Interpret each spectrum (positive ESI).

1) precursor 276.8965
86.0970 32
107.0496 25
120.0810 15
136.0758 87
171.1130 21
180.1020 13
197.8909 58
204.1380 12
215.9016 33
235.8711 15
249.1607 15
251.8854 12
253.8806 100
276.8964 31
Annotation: No confident formula. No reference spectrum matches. Eluted at 15 s.

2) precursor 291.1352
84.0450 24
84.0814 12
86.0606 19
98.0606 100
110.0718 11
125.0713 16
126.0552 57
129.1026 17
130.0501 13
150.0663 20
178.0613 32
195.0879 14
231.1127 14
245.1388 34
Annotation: Low-mass fragments fit 130.0501 C5H8NO3+, 129.1026 C6H13N2O+, 126.0552 C6H8NO2+, 125.0713 C6H9N2O+, 98.0606 C5H8NO+, 86.0606 C4H8NO+, 84.0814 C5H10N+, 84.0450 C4H6NO+. Often a marker: 84.0450 (glutamate or glutamine fragment); isomers are possible. No confident formula. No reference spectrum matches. Eluted at 32 s.

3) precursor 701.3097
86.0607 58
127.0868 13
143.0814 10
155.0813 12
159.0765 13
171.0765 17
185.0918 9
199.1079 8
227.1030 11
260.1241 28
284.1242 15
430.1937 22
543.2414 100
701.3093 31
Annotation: Low-mass fragments fit 171.0765 C7H11N2O3+, 159.0765 C6H11N2O3+, 143.0814 C6H11N2O2+, 127.0868 C6H11N2O+, 86.0607 C4H8NO+. Candidate ion formulas, none certain: C27H49N4O17+ (score 0.27, explains 100%). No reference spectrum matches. Eluted at 48 s.

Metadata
Organism or sample type: Alteromonas
Acquired on: Q Exactive
Preparation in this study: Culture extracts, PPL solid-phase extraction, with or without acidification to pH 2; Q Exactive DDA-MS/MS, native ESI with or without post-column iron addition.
Extract: PPL SPE, acidified to pH 2
Method: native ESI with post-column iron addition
Medium: iron-free medium
Genotype: wild type
Title: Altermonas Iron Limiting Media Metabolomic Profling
